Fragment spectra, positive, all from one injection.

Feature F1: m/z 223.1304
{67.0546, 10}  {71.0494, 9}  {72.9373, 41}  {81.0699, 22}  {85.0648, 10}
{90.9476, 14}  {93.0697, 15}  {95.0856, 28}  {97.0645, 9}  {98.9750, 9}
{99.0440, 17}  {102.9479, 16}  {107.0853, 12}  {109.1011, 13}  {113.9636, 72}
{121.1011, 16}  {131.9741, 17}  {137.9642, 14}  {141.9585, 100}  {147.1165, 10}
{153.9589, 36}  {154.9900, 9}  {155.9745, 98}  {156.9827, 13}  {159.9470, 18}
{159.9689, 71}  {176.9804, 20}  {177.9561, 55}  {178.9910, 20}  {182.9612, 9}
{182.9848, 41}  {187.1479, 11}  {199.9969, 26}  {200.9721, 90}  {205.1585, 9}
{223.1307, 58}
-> Low-mass fragments fit 109.1011 C8H13+, 99.0440 C5H7O2+, 97.0645 C6H9O+, 95.0856 C7H11+, 85.0648 C5H9O+, 81.0699 C6H9+, 71.0494 C4H7O+, 67.0546 C5H7+. It comes off at 287 s.

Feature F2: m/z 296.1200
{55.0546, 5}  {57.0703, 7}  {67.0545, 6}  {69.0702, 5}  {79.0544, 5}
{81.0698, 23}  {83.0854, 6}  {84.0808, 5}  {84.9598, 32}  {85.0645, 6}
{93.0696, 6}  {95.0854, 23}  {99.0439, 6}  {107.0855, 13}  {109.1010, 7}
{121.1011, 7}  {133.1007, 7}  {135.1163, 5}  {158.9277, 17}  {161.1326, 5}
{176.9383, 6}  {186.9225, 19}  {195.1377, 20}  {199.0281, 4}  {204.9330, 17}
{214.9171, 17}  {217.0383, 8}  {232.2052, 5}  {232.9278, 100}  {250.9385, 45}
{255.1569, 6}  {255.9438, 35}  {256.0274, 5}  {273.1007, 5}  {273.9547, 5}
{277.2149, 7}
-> Low-mass fragments fit 99.0439 C5H7O2+, 95.0854 C7H11+, 93.0696 C7H9+, 85.0645 C5H9O+, 84.0808 C5H10N+, 83.0854 C6H11+, 81.0698 C6H9+, 69.0702 C5H9+, 67.0545 C5H7+, 57.0703 C4H9+, 55.0546 C4H7+. It comes off at 290 s.

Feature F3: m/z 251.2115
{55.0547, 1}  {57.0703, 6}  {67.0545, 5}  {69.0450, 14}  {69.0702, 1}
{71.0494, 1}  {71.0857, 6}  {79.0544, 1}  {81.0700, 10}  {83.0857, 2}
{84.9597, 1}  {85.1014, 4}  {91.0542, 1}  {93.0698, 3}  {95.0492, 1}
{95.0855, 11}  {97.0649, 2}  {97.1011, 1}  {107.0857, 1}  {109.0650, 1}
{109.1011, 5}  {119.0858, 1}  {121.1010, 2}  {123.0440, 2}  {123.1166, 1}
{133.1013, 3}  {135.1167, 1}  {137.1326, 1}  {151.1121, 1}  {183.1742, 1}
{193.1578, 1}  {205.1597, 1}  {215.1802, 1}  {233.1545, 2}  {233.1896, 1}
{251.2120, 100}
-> Formula candidates: C15H27N2O+ (score 0.66, explains 89%). The first would be C15H26N2O as [M+H]+. Assuming C15H27N2O+: assigned ions: 193.1578 C13H21O+, 183.1742 C12H23O+, 151.1121 C10H15O+, 137.1326 C10H17+, 135.1167 C10H15+, 133.1013 C10H13+, 123.1166 C9H15+, 121.1010 C9H13+, 119.0858 C9H11+, 109.1011 C8H13+, 109.0650 C7H9O+, 107.0857 C8H11+, 97.1011 C7H13+, 97.0649 C6H9O+, 95.0855 C7H11+, 95.0492 C6H7O+, 93.0698 C7H9+, 91.0542 C7H7+, 85.1014 C6H13+, 83.0857 C6H11+, 81.0700 C6H9+, 79.0544 C6H7+, 71.0857 C5H11+, 69.0702 C5H9+, 69.0450 C3H5N2+, 67.0545 C5H7+, 57.0703 C4H9+, 55.0547 C4H7+. It comes off at 292 s.

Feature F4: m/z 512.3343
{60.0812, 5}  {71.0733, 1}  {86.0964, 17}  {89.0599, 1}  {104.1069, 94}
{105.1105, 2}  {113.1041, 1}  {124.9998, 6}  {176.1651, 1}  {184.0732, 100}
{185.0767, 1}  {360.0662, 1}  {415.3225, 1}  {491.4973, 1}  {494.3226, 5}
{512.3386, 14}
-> Tentatively the lipid LPC 16:0;O (C24H50NO8P, [M+H]+). Estimated probability 0.99. It comes off at 287 s.
Fragment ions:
  60.0812 C3H10N+
  86.0964 C5H12N+
  104.1069 C5H14NO+
  124.9998 C2H6O4P+
  184.0732 C5H15NO4P+
  494.3226 C24H49NO7P+ loss of H2O
  512.3386 C24H51NO8P+ (precursor)

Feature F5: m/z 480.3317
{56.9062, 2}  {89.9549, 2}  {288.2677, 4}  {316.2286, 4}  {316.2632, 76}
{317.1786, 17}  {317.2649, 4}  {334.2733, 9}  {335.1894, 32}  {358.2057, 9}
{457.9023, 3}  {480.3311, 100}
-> Best ion formula, uncertain: C27H46NO6+. This scan alone may not settle the call. Estimated probability 0.90. It comes off at 288 s.
Fragment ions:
  288.2677 C20H34N+ loss of C7H12O6
  316.2632 C21H34NO+ loss of C6H12O5
  334.2733 C21H36NO2+ loss of C6H10O4
  480.3311 C27H46NO6+ (precursor)

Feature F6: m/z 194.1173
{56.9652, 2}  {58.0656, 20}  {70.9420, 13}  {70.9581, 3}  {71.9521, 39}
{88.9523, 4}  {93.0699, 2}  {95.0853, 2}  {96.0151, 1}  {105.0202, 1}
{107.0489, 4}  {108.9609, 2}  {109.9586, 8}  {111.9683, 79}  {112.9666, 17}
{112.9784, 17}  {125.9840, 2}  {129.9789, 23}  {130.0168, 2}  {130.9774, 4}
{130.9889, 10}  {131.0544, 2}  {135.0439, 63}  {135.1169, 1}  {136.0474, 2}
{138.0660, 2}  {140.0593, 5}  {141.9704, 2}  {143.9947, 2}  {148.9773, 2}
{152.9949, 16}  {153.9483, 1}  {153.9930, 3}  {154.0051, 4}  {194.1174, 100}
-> C11H16NO2+; most likely C11H16NO2 as [M]+. No structure assigned. Much of the strong signal is not assigned to this ion. It comes off at 297 s.

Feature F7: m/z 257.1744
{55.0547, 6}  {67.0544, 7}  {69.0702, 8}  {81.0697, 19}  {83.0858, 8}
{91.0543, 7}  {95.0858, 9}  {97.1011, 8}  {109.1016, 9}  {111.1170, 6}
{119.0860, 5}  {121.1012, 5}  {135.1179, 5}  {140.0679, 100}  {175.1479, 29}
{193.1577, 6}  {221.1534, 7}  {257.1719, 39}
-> C14H25O4+; most likely C14H24O4 as [M+H]+. No structure assigned. Much of the strong signal is not assigned to this ion. It comes off at 293 s.

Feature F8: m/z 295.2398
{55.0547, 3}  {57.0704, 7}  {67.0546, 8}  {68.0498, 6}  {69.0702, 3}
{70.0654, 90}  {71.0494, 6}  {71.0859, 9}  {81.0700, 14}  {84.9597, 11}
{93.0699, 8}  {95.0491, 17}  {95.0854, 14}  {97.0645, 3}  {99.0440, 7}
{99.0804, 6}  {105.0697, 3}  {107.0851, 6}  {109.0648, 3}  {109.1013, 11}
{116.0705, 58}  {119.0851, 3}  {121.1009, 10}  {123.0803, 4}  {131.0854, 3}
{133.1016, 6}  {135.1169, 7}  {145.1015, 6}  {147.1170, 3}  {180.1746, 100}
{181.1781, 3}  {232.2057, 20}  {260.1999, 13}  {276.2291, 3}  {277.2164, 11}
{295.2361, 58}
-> Low-mass fragments fit 145.1015 C11H13+, 135.1169 C10H15+, 133.1016 C10H13+, 121.1009 C9H13+, 116.0705 C5H10NO2+, 109.1013 C8H13+, 107.0851 C8H11+, 99.0804 C6H11O+, 99.0440 C5H7O2+, 95.0854 C7H11+, 95.0491 C6H7O+, 93.0699 C7H9+, 81.0700 C6H9+, 71.0859 C5H11+, 71.0494 C4H7O+, 70.0654 C4H8N+, 68.0498 C4H6N+, 67.0546 C5H7+, 57.0704 C4H9+. Commonly read as 70.0654 (proline immonium), though other structures fit. It comes off at 298 s.

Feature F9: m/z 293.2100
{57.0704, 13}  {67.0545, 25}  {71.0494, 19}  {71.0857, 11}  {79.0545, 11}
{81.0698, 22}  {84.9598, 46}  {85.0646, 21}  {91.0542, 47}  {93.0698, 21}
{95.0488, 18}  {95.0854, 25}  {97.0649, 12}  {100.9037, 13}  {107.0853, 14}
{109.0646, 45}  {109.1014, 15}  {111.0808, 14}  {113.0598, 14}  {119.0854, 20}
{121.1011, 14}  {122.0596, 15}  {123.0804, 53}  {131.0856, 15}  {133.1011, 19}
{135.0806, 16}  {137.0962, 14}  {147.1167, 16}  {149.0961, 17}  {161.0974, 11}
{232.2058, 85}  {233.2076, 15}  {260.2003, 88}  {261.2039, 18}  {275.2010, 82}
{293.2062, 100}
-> Best ion formula, uncertain: C18H29O3+. Estimated probability 0.85. It comes off at 290 s.
Fragment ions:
  57.0704 C4H9+
  67.0545 C5H7+
  71.0494 C4H7O+
  71.0857 C5H11+
  79.0545 C6H7+
  81.0698 C6H9+
  85.0646 C5H9O+
  91.0542 C7H7+
  93.0698 C7H9+
  95.0488 C6H7O+ loss of C12H22O2
  95.0854 C7H11+ loss of C11H18O3
  97.0649 C6H9O+ loss of C12H20O2
  107.0853 C8H11+ loss of C10H18O3
  109.0646 C7H9O+ loss of C11H20O2
  109.1014 C8H13+ loss of C10H16O3
  111.0808 C7H11O+ loss of C11H18O2
  113.0598 C6H9O2+ loss of C12H20O
  119.0854 C9H11+ loss of C9H18O3
  121.1011 C9H13+ loss of C9H16O3
  123.0804 C8H11O+ loss of C10H18O2
  131.0856 C10H11+ loss of C8H18O3
  133.1011 C10H13+ loss of C8H16O3
  135.0806 C9H11O+ loss of C9H18O2
  137.0962 C9H13O+ loss of C9H16O2
  147.1167 C11H15+ loss of C7H14O3
  149.0961 C10H13O+ loss of C8H16O2
  275.2010 C18H27O2+ loss of H2O

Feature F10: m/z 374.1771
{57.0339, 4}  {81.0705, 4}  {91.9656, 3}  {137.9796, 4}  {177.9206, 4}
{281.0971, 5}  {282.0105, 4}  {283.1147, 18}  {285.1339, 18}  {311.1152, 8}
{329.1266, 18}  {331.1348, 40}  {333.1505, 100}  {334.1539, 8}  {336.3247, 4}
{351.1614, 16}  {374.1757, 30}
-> Likely metal adduct ion. Estimated probability 0.58. It comes off at 289 s.

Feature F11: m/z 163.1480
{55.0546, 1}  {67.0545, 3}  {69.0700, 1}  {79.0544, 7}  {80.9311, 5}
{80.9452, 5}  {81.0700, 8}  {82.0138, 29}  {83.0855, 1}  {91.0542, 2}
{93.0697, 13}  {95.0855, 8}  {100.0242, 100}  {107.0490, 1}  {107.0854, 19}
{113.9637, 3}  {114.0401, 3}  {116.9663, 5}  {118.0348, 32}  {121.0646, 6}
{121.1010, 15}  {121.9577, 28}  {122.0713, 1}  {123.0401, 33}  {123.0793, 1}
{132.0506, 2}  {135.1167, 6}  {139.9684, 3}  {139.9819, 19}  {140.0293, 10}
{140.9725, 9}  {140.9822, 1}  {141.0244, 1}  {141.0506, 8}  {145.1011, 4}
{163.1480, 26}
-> Composition C12H19+; not identified further. May be an in-source fragment. Much of the strong signal is not assigned to this ion. It comes off at 293 s.

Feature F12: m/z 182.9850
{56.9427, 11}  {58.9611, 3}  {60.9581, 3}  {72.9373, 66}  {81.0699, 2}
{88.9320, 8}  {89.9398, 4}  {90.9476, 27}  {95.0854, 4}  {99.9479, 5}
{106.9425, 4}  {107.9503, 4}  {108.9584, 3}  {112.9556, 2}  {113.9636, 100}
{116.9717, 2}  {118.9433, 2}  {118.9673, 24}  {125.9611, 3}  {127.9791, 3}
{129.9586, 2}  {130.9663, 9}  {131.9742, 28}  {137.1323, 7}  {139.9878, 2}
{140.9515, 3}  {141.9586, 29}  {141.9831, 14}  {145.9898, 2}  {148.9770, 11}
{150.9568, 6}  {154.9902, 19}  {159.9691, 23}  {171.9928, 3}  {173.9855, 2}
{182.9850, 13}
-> Likely inorganic or metal-containing ion. Estimated probability 0.80. It comes off at 296 s.

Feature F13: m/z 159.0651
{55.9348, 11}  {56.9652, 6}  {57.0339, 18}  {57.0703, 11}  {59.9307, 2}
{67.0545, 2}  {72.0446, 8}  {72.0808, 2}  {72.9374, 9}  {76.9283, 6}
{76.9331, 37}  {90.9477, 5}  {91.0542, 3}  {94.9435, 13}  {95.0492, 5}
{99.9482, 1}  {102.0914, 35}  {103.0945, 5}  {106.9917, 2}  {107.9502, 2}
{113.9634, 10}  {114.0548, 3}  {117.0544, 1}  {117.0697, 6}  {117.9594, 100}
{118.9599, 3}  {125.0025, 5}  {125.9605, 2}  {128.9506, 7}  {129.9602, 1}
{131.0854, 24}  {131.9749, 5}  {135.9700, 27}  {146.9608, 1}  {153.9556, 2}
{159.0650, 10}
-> Likely inorganic or metal-containing ion. This scan alone may not settle the call. Estimated probability 0.78. It comes off at 287 s.

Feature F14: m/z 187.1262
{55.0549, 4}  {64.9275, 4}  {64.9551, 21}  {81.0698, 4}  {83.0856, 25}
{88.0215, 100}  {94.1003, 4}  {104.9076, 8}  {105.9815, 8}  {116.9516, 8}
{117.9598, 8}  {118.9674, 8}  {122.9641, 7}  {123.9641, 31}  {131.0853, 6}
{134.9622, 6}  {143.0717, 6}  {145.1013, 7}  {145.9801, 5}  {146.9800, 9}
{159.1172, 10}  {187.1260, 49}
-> Best ion formula, uncertain: C9H19N2S+. This spectrum alone may not be enough to confirm it. Estimated probability 0.67. It comes off at 292 s.
Fragment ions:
  55.0549 C4H7+ loss of C5H12N2S
  83.0856 C6H11+ loss of C3H8N2S
  88.0215 C3H6NS+ loss of C6H13N
  187.1260 C9H19N2S+ (precursor)
Ranked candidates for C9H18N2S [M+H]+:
  3-cyclohexyl-1,1-dimethylthiourea, CN(C)C(=S)NC1CCCCC1 0.34
  none of these 0.66

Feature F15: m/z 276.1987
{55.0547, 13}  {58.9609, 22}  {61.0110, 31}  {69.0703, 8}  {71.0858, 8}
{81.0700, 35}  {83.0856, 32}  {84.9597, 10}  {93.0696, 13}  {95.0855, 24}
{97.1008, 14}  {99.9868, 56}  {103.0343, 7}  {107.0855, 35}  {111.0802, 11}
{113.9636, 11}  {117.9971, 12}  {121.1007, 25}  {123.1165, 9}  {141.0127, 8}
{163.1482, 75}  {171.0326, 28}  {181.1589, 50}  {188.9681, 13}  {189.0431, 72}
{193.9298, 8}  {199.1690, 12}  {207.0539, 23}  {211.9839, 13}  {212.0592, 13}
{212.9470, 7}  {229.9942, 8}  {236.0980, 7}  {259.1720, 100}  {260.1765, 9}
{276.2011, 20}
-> Mass differences fit NH3 to 259.1720. Low-mass fragments fit 97.1008 C7H13+, 83.0856 C6H11+, 71.0858 C5H11+, 69.0703 C5H9+, 55.0547 C4H7+. It comes off at 289 s.

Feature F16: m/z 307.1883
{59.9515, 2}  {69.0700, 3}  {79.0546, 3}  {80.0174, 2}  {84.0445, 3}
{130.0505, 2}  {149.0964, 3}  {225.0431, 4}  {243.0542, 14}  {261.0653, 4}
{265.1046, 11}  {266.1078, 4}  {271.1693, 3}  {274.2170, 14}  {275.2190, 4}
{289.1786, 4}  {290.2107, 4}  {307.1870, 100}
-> Composition C16H28NaO4+; not identified further. Another ion of the same compound would help confirm this. It comes off at 288 s.

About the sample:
Source: Mus musculus
Mass spectrometer: Q Exactive
Method: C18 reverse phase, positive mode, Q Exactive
Extract: methanol-water (4:1)
Treatment: sleep deprivation
Material: serum
Strain: C57BL/6N
Study: ONR Primary - plasma
